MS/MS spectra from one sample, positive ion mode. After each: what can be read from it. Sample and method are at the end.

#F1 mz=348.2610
Top: [114.0904 [C6H12NO+]]
High: [235.1801 [C14H23N2O+]]
Mid: [129.1013, 142.0861 [C7H12NO2+]]
Low: [95.0835 [C7H11+], 100.1103 [C6H14N+], 101.1040, 115.0926, 116.0682 [C5H10NO2+], 130.1056, 143.0893, 147.1130 [C6H15N2O2+], 222.1594 [C12H20N3O+], 236.1841]
Identity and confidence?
Best ion formula, uncertain: C20H34N3O2+. Retention time: 7.2 min.

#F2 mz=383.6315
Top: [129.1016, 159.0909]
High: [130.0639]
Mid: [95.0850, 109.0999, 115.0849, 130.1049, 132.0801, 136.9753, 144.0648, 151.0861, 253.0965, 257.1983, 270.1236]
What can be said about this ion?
By mass alone: 115.0849 C5H11N2O+. Retention time: 7.1 min.

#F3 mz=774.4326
Top: [413.1814, 512.2490]
High: [159.0916 [C10H11N2+], 431.1915]
Mid: [130.0643 [C9H8N+], 270.1235, 296.1237, 312.1337, 414.1840, 513.2526, 530.2601]
Low: [144.0650 [C6H10NO3+], 284.1242, 330.1443]
What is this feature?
Likely formula C38H59N7O10 ([M+H]+, ion C38H60N7O10+). Retention time: 7.5 min.

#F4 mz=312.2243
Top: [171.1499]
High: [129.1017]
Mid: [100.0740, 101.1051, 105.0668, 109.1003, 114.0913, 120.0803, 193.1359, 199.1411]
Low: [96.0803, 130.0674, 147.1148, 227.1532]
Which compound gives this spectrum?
By mass alone: 171.1499 C9H19N2O+, 101.1051 C5H13N2+. Candidate ion formulas, none certain: C16H30N3O3+ 0.08. Retention time: 7.2 min.

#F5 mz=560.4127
Top: [326.2437]
High: [213.1594 [C11H21N2O2+]]
Mid: [185.1645 [C10H21N2O+], 196.1328 [C11H18NO2+], 327.2466, 439.3273]
Low: [114.0903, 142.0855 [C7H12NO2+], 186.1677, 214.1626, 235.1802, 328.2492, 440.3303]
What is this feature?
[M+H]+ of C31H53N5O4; a weak lead is CNC(C(=O)NC(C(=O)N(C)C(C(=O)N(C)C(C(=O)NCCc1ccccc1)C(C)C)C(C)C)C(C)C)C(C)C or something close to it. Likely class: Carboxylic acids and derivatives. Retention time: 7.1 min.
Candidates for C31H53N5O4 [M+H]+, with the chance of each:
  CNC(C(=O)NC(C(=O)N(C)C(C(=O)N(C)C(C(=O)NCCc1ccccc1)C(C)C)C(C)C)C(C)C)C(C)C (0.55)
  CC(C)C(N)C(=O)N(C)C(C(=O)N(C)C(C(=O)N(C)C(C(=O)NCCc1ccccc1)C(C)C)C(C)C)C(C)C (in silico) (0.04)
  none of these (0.41)

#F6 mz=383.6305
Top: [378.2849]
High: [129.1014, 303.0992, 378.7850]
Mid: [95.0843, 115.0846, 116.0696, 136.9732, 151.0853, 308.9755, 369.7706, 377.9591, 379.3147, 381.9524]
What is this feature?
By mass alone: 116.0696 C5H10NO2+, 115.0846 C5H11N2O+. Retention time: 7.4 min.

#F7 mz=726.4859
Top: [326.2436]
High: [439.3270, 552.4108]
Mid: [185.1653 [C10H21N2O+], 196.1327 [C11H18NO2+], 213.1593 [C11H21N2O2+], 327.2477, 440.3295]
Low: [114.0913, 142.0855 [C7H12NO2+], 214.1631, 227.1752 [C12H23N2O2+], 328.2517, 553.4113]
What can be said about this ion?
Likely formula C39H63N7O6 ([M+H]+, ion C39H64N7O6+). Retention time: 7.4 min.
Candidates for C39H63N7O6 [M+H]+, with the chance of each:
  CNC(C(=O)NC(C(=O)N(C)C(C(=O)N(C)C(C(=O)N(C)C(C(=O)NCC(=O)c1c[nH]c2ccccc12)C(C)C)C(C)C)C(C)C)C(C)C)C(C)C (in silico) (0.15)
  CC(C)C(N)C(=O)N(C)C(C(=O)N(C)C(C(=O)N(C)C(C(=O)N(C)C(C(=O)NCC(=O)c1c[nH]c2ccccc12)C(C)C)C(C)C)C(C)C)C(C)C (in silico) (0.03)
  none of these (0.82)

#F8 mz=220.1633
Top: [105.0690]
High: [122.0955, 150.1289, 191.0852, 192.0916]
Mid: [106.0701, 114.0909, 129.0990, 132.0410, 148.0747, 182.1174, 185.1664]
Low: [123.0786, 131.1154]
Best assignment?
Unassigned. Retention time: 7.2 min.

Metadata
Organism or sample type: Photorhabdus or Xenorhabdus
Acquired on: impact
Preparation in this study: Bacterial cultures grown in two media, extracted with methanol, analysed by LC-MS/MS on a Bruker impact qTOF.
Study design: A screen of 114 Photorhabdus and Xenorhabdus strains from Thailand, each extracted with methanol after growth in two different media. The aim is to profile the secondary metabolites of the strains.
Extract: methanol
Method: Bruker impact qTOF LC-MS/MS
Material: bacterial culture extract
Data set: PhotoXeno Thai screen
Keywords: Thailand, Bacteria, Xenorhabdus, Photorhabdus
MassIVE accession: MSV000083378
